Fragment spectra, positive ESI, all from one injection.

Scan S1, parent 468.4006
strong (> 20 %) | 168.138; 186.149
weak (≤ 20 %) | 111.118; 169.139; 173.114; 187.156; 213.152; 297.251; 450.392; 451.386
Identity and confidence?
Best ion formula, uncertain: C28H54NO4+. A better scan would help confirm this. Estimated probability 0.77. Eluted at 499 s.
Annotated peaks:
- 450.392: C28H52NO3+ (H2O lost)
- 186.149: C10H20NO2+
- 168.138: C10H18NO+
- 111.118: C8H15+

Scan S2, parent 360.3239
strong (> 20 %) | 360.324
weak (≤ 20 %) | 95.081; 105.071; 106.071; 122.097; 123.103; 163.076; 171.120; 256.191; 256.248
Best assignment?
C24H42NO+; most likely C24H41NO as [M+H]+. No structure assigned. A better scan would help confirm this. Estimated probability 0.83. Eluted at 485 s.
Possible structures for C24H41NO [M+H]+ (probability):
- C16 0 N-Acyl 2-phenylethylamine, CCCCCCCCCCCCCCCC(=O)NCCc1ccccc1: 35%
- N-[(4-methylphenyl)methyl]hexadecanamide, CCCCCCCCCCCCCCCC(=O)NCc1ccc(C)cc1: 3%
- other: 62%
Annotated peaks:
- 360.324: C24H42NO+ (precursor)
- 122.097: C8H12N+
- 105.071: C8H9+

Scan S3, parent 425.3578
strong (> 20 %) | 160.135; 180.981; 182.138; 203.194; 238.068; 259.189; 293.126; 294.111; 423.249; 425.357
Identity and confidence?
By mass alone: 160.135 C8H18NO2+. Formula: undetermined. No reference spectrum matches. Eluted at 518 s.

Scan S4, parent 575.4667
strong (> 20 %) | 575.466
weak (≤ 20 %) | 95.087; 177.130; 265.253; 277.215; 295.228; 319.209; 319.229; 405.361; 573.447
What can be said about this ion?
Best ion formula, uncertain: C36H63O5+. Eluted at 568 s.

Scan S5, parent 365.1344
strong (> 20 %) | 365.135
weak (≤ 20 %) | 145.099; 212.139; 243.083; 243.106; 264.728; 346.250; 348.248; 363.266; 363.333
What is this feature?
Best ion formula, uncertain: C20H22NaO5+. This ion alone may not settle the call. Eluted at 558 s.

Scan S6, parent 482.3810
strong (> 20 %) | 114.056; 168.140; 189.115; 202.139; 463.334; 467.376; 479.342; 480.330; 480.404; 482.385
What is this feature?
By mass alone: 114.056 C5H8NO2+. Formula: undetermined. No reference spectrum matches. Eluted at 466 s.

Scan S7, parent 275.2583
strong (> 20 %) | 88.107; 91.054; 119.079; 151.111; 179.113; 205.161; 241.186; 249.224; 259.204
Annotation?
Best ion formula, uncertain: C16H35O3+. This ion alone may not settle the call. Eluted at 459 s.

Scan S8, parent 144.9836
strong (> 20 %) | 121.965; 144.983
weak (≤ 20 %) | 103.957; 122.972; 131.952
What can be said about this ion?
Best ion formula, uncertain: C5H2N2NaS+. A better scan would help confirm this. Eluted at 538 s.

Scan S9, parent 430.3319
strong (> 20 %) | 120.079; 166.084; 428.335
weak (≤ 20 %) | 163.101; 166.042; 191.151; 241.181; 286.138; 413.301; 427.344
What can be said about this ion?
Ion formula C27H44NO3+; adduct and structure open. A better scan would help confirm this. Much of the strong signal is not assigned to this ion. Eluted at 460 s.

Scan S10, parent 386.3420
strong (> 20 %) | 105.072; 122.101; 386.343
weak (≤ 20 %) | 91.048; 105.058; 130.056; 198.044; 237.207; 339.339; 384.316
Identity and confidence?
Best ion formula, uncertain: C26H44NO+. A better scan would help confirm this. Eluted at 495 s.

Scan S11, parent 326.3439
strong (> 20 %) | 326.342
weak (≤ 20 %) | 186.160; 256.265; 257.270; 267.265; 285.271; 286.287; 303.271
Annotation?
[M+H]+ of C21H43NO; probably amylamine-C16:0, CCCCCCCCCCCCCCCC(=O)NCCCCC or a near isomer. A better scan would help confirm this. Estimated probability 0.78. Eluted at 491 s.
Possible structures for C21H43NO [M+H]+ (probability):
- amylamine-C16:0, CCCCCCCCCCCCCCCC(=O)NCCCCC: 12%
- N-(3-methylbutyl)hexadecanamide, CCCCCCCCCCCCCCCC(=O)NCCC(C)C: 4%
- CCCCCCCCCCCCCCCC(=O)NCC(C)CC (in silico): 3%
- other: 81%
Annotated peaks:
- 326.342: C21H44NO+ (precursor)
- 256.265: C16H34NO+ (C5H10 lost)

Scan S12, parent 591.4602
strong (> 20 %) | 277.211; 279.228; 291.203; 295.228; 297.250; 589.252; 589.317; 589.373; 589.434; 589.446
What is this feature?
Formula: undetermined. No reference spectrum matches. Eluted at 452 s.

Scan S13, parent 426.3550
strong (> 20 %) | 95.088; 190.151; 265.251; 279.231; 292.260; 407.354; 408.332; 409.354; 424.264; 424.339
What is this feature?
Best ion formula, uncertain: C25H48NO4+. A better scan would help confirm this. Much of the strong signal is not assigned to this ion. Eluted at 459 s.

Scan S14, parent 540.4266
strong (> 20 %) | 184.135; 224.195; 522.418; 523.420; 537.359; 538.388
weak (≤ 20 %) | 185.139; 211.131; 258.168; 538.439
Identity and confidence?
Best ion formula, uncertain: C31H58NO6+. Much of the strong signal is not assigned to this ion. Eluted at 467 s.

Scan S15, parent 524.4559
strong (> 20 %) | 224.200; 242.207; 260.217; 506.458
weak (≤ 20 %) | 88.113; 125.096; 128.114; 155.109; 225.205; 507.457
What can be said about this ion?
By mass alone: 88.113 C5H14N+. Formula: undetermined. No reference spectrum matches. Eluted at 527 s.

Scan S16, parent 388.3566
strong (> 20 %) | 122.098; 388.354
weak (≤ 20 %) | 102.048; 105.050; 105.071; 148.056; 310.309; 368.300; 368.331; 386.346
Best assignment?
Ion formula C26H46NO+; adduct and structure open. A better scan would help confirm this. Eluted at 515 s.

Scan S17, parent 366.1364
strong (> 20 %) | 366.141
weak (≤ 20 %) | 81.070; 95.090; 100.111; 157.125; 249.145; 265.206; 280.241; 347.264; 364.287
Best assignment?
By mass alone: 100.111 C6H14N+, 81.070 C6H9+. Formula: undetermined. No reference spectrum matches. Eluted at 487 s.

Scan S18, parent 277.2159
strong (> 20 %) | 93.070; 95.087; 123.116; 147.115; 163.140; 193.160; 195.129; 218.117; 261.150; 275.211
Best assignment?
By mass alone: 95.087 C7H11+, 93.070 C7H9+. Formula: undetermined. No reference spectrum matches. Eluted at 477 s.

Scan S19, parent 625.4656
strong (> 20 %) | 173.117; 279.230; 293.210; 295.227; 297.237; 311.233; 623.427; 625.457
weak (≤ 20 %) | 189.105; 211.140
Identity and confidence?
Best ion formula, uncertain: C36H65O8+. Estimated probability 0.54. Eluted at 455 s.
Annotated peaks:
- 295.227: C18H31O3+
- 293.210: C18H29O3+
- 279.230: C18H31O2+
- 173.117: C9H17O3+

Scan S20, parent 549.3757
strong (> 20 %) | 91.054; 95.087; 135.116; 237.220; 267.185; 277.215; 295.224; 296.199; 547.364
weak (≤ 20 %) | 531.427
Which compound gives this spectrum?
Best ion formula, uncertain: C30H54NaO7+. Eluted at 476 s.
Annotated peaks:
- 95.087: C7H11+
- 91.054: C7H7+

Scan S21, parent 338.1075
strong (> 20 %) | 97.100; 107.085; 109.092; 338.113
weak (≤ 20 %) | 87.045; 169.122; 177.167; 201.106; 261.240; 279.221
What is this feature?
By mass alone: 97.100 C7H13+, 87.045 C4H7O2+. Formula: undetermined. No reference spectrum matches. Eluted at 474 s.

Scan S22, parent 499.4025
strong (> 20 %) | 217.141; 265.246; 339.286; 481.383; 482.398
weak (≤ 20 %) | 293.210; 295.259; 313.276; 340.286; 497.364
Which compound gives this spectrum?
Best ion formula, uncertain: C29H55O6+. A better scan would help confirm this. Much of the strong signal is not assigned to this ion. Eluted at 476 s.

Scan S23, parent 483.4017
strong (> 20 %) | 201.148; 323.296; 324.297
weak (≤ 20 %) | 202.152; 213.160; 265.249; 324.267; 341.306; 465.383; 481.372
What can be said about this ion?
Best ion formula, uncertain: C29H55O5+. Eluted at 515 s.
Annotated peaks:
- 341.306: C21H41O3+
- 323.296: C21H39O2+
- 201.148: C11H21O3+

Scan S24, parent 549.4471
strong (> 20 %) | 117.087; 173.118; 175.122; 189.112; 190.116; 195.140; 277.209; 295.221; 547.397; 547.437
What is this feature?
Best ion formula, uncertain: C32H62NaO5+. This ion alone may not settle the call. Eluted at 540 s.

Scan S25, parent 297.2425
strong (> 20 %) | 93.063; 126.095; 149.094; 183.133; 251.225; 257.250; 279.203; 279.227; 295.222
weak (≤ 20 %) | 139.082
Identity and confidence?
Best ion formula, uncertain: C18H33O3+. A better scan would help confirm this. Much of the strong signal is not assigned to this ion. Eluted at 546 s.

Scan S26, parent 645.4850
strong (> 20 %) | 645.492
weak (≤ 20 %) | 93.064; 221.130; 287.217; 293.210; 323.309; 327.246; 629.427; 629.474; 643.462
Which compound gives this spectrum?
Best ion formula, uncertain: C34H70NaO9+. This ion alone may not settle the call. Eluted at 509 s.

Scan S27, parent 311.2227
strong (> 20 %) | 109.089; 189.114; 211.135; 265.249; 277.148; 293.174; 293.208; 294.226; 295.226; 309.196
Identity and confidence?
Best ion formula, uncertain: C18H31O4+. A better scan would help confirm this. Much of the strong signal is not assigned to this ion. Eluted at 466 s.

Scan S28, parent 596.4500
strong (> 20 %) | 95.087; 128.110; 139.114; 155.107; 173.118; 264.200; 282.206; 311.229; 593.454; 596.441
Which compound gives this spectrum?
By mass alone: 95.087 C7H11+. Formula: undetermined. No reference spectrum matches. Eluted at 475 s.

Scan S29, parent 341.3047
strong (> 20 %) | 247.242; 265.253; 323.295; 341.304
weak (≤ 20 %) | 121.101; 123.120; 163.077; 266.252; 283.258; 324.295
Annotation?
C21H41O3+; most likely C21H40O3 as [M+H]+. No structure assigned. Class: Fatty Acyls. Estimated probability 0.91. Eluted at 481 s.
Annotated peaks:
- 341.304: C21H41O3+ (precursor)
- 323.295: C21H39O2+ (H2O lost)
- 265.253: C18H33O+ (C3H8O2 lost)
- 247.242: C18H31+ (C3H10O3 lost)
- 121.101: C9H13+

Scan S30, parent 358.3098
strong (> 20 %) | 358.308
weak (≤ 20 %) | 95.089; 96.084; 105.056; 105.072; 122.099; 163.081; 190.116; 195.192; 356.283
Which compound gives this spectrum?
Best ion formula, uncertain: C24H40NO+. A better scan would help confirm this. Eluted at 460 s.

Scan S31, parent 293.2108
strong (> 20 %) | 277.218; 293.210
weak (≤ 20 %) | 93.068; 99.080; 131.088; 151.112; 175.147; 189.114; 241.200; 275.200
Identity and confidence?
Best ion formula, uncertain: C18H29O3+. Eluted at 454 s.

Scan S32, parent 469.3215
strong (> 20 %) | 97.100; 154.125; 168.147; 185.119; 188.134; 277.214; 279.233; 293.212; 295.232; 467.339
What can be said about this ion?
By mass alone: 97.100 C7H13+. Formula: undetermined. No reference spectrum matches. Eluted at 456 s.

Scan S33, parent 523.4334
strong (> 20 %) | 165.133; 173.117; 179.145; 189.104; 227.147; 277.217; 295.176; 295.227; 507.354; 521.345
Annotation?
Formula: undetermined. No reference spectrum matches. Eluted at 477 s.

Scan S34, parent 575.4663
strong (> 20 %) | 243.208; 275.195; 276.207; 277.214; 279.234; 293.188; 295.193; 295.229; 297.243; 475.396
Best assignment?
Best ion formula, uncertain: C36H63O5+. A better scan would help confirm this. Estimated probability 0.76. Eluted at 497 s.
Annotated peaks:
- 475.396: C34H51O+
- 297.243: C18H33O3+
- 295.229: C18H31O3+
- 295.193: C17H27O4+
- 293.188: C21H25O+
- 279.234: C18H31O2+
- 277.214: C18H29O2+
- 243.208: C18H27+

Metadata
Organism: Homo sapiens
Mass spectrometer: maXis
Material: skin swab
Treatment: decomposition of donor body outdoors
Method: reverse phase C18, positive ESI, maXis II
Extract: 80% methanol
Clinical group: deceased
Study: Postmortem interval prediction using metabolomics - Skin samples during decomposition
